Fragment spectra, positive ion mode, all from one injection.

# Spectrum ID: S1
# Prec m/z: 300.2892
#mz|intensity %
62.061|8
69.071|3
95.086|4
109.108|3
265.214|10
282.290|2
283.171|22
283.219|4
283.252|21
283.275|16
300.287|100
By mass alone: 95.086 C7H11+, 69.071 C5H9+, 62.061 C2H8NO+. Retention time: 143 s.

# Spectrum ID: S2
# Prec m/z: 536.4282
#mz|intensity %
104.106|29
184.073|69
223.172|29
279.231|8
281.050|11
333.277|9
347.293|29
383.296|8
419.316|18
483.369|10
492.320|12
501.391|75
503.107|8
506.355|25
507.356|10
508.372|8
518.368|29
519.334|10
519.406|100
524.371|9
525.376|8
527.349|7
Neutral losses: H2O + NH3 to 501.391. By mass alone: 104.106 C5H14NO+. Retention time: 145 s.

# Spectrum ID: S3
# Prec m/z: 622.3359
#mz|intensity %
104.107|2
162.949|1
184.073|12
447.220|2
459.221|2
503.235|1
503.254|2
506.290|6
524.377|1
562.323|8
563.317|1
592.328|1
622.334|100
Neutral losses: CH2O to 592.328. By mass alone: 104.107 C5H14NO+. Retention time: 155 s.

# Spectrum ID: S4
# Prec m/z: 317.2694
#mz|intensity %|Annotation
69.083|4|
83.093|9|
95.089|15|
97.100|10|
111.119|11|
121.102|6|C9H13+ (loss of C9H24O4)
123.112|6|
123.122|4|
133.098|15|
137.131|8|
153.128|8|C10H17O+ (loss of C8H20O3)
155.142|8|
169.123|7|C10H17O2+ (loss of C8H20O2)
245.233|8|
246.234|11|C18H30+•
263.235|26|
281.248|100|C18H33O2+ (loss of 2 H2O)
282.245|6|
282.270|9|
299.222|6|
299.263|18|
300.277|4|
Tentative composition C18H37O4+. Estimated probability 0.66. Retention time: 173 s.
Structure candidates for C18H36O4 [M+H]+, most likely first: 0.07 9,10-Dihydroxystearic acid, CCCCCCCCC(O)C(O)CCCCCCCC(=O)O; 0.03 10,18-dihydroxyoctadecanoic acid, O=C(O)CCCCCCCCC(O)CCCCCCCCO; 0.90 not listed

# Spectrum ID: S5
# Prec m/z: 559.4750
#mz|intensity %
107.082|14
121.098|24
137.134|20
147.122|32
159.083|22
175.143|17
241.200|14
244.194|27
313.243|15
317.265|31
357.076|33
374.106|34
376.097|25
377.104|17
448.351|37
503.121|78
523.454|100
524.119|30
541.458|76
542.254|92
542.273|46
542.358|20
Neutral losses: 2 H2O to 523.454. Retention time: 174 s.

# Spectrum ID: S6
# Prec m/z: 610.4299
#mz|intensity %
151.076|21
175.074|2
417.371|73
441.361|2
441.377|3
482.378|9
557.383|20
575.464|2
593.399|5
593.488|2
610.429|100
C34H60NO8+; most likely C34H56O8 as [M+NH4]+. No structure assigned. Retention time: 180 s.

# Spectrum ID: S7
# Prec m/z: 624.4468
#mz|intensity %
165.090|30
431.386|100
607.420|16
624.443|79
Neutral losses: NH3 to 607.420. Retention time: 187 s.

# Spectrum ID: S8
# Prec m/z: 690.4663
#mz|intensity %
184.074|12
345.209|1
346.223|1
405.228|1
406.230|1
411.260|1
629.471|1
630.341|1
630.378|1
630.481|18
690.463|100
Ranked ion formulas (unconfirmed): C36H65N3NaO8+, score 0.14. Retention time: 190 s.

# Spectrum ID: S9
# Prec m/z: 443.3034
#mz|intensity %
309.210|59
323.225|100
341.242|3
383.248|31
Ranked ion formulas (unconfirmed): C30H39N2O+, score 0.12. Retention time: 194 s.

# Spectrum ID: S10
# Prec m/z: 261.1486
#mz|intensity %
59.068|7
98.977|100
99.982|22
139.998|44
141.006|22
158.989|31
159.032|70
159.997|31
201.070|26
Composition C16H21O3+; not identified further. This ion alone may not settle the call. Retention time: 208 s.

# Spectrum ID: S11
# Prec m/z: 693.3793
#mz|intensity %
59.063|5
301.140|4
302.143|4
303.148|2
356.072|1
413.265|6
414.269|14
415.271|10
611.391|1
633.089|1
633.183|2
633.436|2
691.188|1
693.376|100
Ranked ion formulas (unconfirmed): C32H57N2O14+, score 0.11. Retention time: 227 s.

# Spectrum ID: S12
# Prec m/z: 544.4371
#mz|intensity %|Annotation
88.114|1|
116.071|10|C5H10NO2+
153.139|1|
154.093|1|
165.090|32|C10H13O2+
167.994|1|
184.070|2|
227.091|1|
266.166|1|
266.180|2|
309.278|3|C20H37O2+
413.258|2|
429.372|7|C29H49O2+ (loss of C5H9NO2)
467.366|2|
485.251|2|
509.324|4|
509.347|1|
509.413|4|
526.352|2|
527.412|2|C34H55O4+ (loss of NH3)
527.445|2|
544.435|100|C34H58NO4+ precursor
Tentative composition C34H58NO4+. This scan alone may not settle the call. Estimated probability 0.70. Retention time: 266 s.

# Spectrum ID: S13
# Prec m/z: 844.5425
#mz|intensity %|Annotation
184.073|2|
661.474|11|
784.439|1|
785.471|13|C43H71NaO9P+ (loss of C3H9N)
826.585|3|
841.838|1|
844.545|100|C46H80NNaO9P+ precursor
Likely the lipid PC 38:6;O (C46H80NO9P, [M+Na]+). Estimated probability 0.78. Retention time: 269 s.

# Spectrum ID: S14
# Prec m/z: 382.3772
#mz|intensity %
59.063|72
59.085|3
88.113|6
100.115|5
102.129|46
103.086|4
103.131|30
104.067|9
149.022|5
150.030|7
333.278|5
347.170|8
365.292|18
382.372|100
By mass alone: 150.030 C6H4N3O2+, 103.086 C4H11N2O+, 88.113 C5H14N+. Retention time: 270 s.

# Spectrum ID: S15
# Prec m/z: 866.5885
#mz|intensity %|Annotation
184.074|10|C5H15NO4P+
621.291|1|
643.274|1|
683.509|1|
728.489|1|C39H71NO9P+ (loss of C9H14O)
807.507|1|
848.579|11|C48H83NO9P+ (loss of H2O)
866.587|100|C48H85NO10P+ precursor
Likely the lipid PC 40:6;O2 (C48H84NO10P, [M+H]+). Estimated probability 0.81. Retention time: 286 s.

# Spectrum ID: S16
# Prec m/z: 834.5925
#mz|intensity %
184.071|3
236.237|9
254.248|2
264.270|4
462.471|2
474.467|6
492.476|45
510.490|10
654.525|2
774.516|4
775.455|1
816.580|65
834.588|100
Neutral losses: C12H20O10 to 510.490. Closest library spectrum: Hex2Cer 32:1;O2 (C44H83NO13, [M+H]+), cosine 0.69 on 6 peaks; too weak to name it. Retention time: 314 s.

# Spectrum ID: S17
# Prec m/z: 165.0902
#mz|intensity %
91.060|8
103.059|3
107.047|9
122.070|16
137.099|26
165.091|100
C10H13O2+; most likely C10H12O2 as [M+H]+. No structure assigned. Retention time: 322 s.

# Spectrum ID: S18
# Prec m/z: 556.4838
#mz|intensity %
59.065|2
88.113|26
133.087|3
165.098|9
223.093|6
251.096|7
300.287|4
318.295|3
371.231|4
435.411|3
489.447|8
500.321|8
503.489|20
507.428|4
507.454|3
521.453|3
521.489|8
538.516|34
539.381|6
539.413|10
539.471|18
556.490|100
By mass alone: 133.087 C6H13O3+, 88.113 C5H14N+. Retention time: 351 s.

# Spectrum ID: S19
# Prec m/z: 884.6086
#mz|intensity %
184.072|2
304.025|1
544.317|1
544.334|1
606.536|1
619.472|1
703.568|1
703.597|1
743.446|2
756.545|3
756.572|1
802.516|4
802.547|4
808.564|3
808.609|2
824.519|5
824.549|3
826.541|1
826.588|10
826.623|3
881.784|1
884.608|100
Tentative composition C46H87NNaO13+. This ion alone may not settle the call. Retention time: 355 s.

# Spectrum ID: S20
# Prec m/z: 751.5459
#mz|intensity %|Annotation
184.070|4|
327.286|4|
579.535|100|C37H71O4+ (loss of C3H9O6P)
751.541|17|C40H80O10P+ precursor
Tentative composition C40H80O10P+. Retention time: 381 s.

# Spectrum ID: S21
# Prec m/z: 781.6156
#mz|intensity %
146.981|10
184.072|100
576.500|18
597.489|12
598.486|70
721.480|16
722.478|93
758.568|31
Composition C45H86N2O6P+; not identified further. Retention time: 382 s.

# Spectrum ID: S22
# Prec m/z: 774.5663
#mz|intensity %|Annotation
184.073|100|C5H15NO4P+
185.076|31|
186.077|13|
385.273|62|
390.276|32|C20H41NO4P+
508.278|4|
633.523|20|C36H74O6P+ (loss of C6H7NO3)
772.106|5|
Likely the lipid PC 34:2;O (C42H80NO9P, [M+H]+). Estimated probability 0.70. Retention time: 406 s.

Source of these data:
Material: pooled human plasma standard
Run type: standard
Method: QTOF positive mode
Study: Metabolomics Workbench ST000722 - GNPS - Metabolomics of Diapause in Aedes albopictus
